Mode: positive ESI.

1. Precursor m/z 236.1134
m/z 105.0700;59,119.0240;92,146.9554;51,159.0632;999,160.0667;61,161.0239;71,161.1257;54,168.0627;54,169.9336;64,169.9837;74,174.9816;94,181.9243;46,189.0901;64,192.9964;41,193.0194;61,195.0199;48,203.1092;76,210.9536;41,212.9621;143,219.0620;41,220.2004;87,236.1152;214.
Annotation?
The ion is C9H18NO6+. A better scan would help confirm this. Some main peaks are unassigned, so the spectrum may be mixed. Elutes at 147 s.

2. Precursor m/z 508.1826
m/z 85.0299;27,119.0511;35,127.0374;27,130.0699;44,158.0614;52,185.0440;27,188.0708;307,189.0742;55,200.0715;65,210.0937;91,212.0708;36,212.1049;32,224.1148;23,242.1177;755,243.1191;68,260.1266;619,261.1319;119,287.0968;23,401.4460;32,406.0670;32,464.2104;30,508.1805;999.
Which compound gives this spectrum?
Fragments: 260.1266 C15H18NO3+, 242.1177 C15H16NO2+, 188.0708 C11H10NO2+. C24H30NO11+; most likely C24H29NO11 as [M+H]+. No structure assigned. Elutes at 148 s.

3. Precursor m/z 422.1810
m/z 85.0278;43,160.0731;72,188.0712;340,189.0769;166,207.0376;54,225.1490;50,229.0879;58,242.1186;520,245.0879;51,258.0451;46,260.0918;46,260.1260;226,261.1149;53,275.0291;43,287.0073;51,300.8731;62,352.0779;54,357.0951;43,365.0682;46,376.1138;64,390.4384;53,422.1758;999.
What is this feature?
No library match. Tentative formulas, best first: C21H28NO8+ (70% of fragment height). Mass differences fit C6H10O5 to 260.1260, C6H12O6 to 242.1186. Elutes at 149 s.

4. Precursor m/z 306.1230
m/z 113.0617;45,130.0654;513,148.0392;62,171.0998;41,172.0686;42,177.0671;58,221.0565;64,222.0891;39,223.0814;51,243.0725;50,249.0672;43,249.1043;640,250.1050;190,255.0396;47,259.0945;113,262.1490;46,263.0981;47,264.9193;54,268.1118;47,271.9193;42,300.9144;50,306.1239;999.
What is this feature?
Tentative composition C18H16N3O2+. A better scan would help confirm this. Elutes at 153 s.

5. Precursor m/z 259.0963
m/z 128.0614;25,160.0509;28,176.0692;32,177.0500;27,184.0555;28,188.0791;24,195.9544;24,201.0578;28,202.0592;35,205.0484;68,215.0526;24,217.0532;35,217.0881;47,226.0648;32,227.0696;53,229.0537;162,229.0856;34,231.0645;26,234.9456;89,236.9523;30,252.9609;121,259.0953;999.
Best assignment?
Peaks explained: 229.0856 C14H13O3+, 227.0696 C14H11O3+, 205.0484 C11H9O4+. Tentative composition C15H15O4+. Elutes at 154 s.

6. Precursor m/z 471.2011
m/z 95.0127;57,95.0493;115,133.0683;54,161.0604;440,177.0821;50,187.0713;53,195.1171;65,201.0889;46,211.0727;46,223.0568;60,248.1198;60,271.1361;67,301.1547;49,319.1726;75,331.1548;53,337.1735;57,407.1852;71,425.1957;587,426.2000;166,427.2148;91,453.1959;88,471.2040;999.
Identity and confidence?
Fragment formulas: 425.1957 C25H29O6+, 161.0604 C10H9O2+, 95.0493 C6H7O+. [M+H]+ of C26H30O8, probably Limonin, CC1(C)OC2CC(=O)OCC23C1CC(=O)C1(C)C3CCC2(C)C(c3ccoc3)OC(=O)C3OC321. Elutes at 155 s.
Structure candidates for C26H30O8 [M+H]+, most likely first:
Limonin, CC1(C)OC2CC(=O)OCC23C1CC(=O)C1(C)C3CCC2(C)C(c3ccoc3)OC(=O)C3OC321 77%
CC1(O)CC2CC(=O)OCC23C1CC(=O)C1(C)C3CCC2(C)C(c3ccoc3)OC(=O)C3OC321 4%
other 19%

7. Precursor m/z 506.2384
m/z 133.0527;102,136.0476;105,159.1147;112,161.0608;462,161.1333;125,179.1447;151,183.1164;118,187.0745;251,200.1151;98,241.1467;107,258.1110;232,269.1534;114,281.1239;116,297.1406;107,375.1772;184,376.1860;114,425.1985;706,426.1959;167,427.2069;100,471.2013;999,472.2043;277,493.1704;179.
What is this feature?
Fragment formulas: 471.2013 C26H31O8+, 425.1985 C25H29O6+, 161.0608 C10H9O2+. Tentative composition C26H36NO9+. Elutes at 157 s.

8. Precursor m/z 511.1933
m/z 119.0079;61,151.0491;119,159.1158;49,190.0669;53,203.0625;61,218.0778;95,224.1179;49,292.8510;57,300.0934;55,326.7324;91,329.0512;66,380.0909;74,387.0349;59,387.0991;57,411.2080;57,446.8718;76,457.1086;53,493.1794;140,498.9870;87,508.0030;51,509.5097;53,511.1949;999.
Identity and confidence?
Tentative composition C26H32NaO9+. A better scan would help confirm this. Elutes at 158 s.

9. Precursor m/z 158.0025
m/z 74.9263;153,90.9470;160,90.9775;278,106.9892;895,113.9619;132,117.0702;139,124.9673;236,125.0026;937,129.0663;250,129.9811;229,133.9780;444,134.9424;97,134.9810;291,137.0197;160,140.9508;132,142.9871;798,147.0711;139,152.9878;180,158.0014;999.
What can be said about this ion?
Reads as inorganic or metal-containing ion. Elutes at 159 s.

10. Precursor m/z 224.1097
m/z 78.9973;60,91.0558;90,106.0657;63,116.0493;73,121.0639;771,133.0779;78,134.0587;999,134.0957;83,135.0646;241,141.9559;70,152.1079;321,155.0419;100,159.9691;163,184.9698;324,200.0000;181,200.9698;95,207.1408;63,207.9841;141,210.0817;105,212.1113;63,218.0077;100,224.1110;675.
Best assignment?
The ion is C12H18NOS+. A better scan would help confirm this. Elutes at 160 s.
Structure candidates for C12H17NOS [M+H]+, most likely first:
S-butyl 2-(methylamino)benzenecarbothioate, CCCCSC(=O)c1ccccc1NC 11%
other 89%

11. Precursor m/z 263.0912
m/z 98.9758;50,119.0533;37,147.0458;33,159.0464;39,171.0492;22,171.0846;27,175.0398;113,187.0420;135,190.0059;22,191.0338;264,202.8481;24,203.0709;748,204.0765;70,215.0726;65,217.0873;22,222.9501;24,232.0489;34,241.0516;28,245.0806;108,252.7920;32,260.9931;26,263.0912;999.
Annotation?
[M+H]+ of C14H14O5; a weak lead is Khellactone, CC1(C)Oc2ccc3ccc(=O)oc3c2C(O)C1O or something close to it. A better scan would help confirm this. Elutes at 163 s.
Structure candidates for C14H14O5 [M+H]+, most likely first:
Khellactone, CC1(C)Oc2ccc3ccc(=O)oc3c2C(O)C1O 31%
CC1(C)Oc2cc3oc(=O)ccc3cc2C(O)C1O 7%
other 62%

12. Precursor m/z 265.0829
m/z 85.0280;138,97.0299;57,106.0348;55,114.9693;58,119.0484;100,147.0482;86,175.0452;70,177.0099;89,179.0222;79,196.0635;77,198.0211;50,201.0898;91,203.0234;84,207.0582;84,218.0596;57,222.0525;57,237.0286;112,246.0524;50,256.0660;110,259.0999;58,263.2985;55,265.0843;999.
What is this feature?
The ion is C15H14NaO3+. Another ion of the same compound would help confirm this. Elutes at 168 s.

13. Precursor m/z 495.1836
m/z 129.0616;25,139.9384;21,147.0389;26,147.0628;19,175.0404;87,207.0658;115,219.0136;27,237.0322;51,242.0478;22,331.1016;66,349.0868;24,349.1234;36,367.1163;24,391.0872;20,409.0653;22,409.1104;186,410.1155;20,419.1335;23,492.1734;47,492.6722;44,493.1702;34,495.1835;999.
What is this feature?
Tentative composition C22H32NaO11+. Another ion of the same compound would help confirm this. Elutes at 168 s.

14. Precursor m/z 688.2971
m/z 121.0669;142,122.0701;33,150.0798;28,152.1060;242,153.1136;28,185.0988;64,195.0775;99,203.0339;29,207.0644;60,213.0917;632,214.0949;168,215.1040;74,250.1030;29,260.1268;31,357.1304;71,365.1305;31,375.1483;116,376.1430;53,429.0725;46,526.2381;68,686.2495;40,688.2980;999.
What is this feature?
Tentative composition C35H46NO13+. Elutes at 168 s.

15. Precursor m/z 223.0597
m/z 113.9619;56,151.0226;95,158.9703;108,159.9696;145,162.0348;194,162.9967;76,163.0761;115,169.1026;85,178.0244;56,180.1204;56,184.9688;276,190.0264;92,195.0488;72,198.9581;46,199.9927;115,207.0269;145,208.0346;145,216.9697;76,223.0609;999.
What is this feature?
The ion is C11H11O5+. A better scan would help confirm this. Elutes at 169 s.

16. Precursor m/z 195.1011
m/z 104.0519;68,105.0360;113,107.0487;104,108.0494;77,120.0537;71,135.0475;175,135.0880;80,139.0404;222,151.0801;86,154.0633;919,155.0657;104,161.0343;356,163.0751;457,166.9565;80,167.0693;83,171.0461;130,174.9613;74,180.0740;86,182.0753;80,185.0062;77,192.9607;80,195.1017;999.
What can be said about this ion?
Fragment formulas: 167.0693 C9H11O3+, 163.0751 C10H11O2+, 107.0487 C7H7O+. The ion is C11H15O3+. Class: Phenols. Elutes at 171 s.

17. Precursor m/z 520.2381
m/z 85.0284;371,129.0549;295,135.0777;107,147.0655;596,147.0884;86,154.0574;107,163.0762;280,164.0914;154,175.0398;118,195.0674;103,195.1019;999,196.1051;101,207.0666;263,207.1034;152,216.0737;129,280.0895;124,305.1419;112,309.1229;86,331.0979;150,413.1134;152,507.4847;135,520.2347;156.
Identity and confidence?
Fragment formulas: 207.0666 C11H11O4+, 195.1019 C11H15O3+, 163.0762 C10H11O2+, 147.0655 C6H11O4+, 129.0549 C6H9O3+, 85.0284 C4H5O2+. [M+NH4]+ of C23H34O12; a weak lead is C=CCc1cc(OC)c(OC2OC(COC3OC(C)C(O)C(O)C3O)C(O)C(O)C2O)c(OC)c1 or something close to it. Elutes at 171 s.
Structure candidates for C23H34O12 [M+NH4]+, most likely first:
C=CCc1cc(OC)c(OC2OC(COC3OC(C)C(O)C(O)C3O)C(O)C(O)C2O)c(OC)c1 37%
other 63%

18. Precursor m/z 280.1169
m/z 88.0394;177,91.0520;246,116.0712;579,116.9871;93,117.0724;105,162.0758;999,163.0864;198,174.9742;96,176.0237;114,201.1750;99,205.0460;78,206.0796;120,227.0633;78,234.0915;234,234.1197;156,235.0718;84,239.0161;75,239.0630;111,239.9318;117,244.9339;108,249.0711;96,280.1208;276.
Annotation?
Fragments: 206.0796 C11H12NO3+, 162.0758 C6H12NO4+, 116.0712 C5H10NO2+, 88.0394 C3H6NO2+. C14H18NO5+; most likely C14H17NO5 as [M+H]+. No structure assigned. Class: Carboxylic acids and derivatives. Elutes at 173 s.
Structure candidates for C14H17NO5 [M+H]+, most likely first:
2-[(2-phenylacetyl)amino]hexanedioic acid, O=C(O)CCCC(NC(=O)Cc1ccccc1)C(=O)O 13%
5-methoxy-5-oxo-2-[(2-phenylacetyl)amino]pentanoic acid, COC(=O)CCC(NC(=O)Cc1ccccc1)C(=O)O 4%
other 83%

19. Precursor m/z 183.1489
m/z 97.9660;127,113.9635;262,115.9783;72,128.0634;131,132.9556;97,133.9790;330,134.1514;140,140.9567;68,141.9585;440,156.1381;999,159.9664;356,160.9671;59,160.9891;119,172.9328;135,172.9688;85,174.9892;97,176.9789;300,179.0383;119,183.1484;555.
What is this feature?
The ion is C10H19N2O+. A better scan would help confirm this. Some main peaks are unassigned, so the spectrum may be mixed. Elutes at 174 s.

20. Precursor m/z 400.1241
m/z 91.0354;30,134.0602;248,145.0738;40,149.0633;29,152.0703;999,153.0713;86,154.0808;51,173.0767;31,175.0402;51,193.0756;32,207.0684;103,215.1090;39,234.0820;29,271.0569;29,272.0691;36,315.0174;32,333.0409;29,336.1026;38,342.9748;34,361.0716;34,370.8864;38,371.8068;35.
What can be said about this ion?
C17H22NO10+; most likely C17H21NO10 as [M+H]+. No structure assigned. A better scan would help confirm this. Elutes at 175 s.

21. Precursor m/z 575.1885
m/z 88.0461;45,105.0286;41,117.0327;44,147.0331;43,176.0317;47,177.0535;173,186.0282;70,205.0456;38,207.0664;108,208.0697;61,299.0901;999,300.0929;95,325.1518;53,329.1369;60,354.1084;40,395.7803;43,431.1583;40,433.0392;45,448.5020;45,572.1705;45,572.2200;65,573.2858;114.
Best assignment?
Assigned ions: 207.0664 C11H11O4+, 117.0327 C8H5O+. Tentative composition C30H32NaO10+. Elutes at 176 s.

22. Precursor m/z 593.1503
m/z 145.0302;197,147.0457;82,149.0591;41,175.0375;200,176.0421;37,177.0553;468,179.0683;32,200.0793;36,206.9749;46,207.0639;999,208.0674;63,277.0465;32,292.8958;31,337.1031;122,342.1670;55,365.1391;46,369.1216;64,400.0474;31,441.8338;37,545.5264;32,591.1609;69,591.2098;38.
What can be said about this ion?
C27H29O15+; most likely C27H28O15 as [M+H]+. No structure assigned. Class: Flavonoids. A better scan would help confirm this. Elutes at 177 s.

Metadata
Species: Citrus sinensis
Mass spectrometer: maXis 4G
Preparation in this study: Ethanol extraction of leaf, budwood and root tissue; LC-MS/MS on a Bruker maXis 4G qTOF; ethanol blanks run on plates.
Disease rating: 3.5
Genotype: rootstock Sour Orange
Extract: ethanol
Strain: Parson Brown scion
Material: Roots
Health: Sick
Setting: orchard grove
Project: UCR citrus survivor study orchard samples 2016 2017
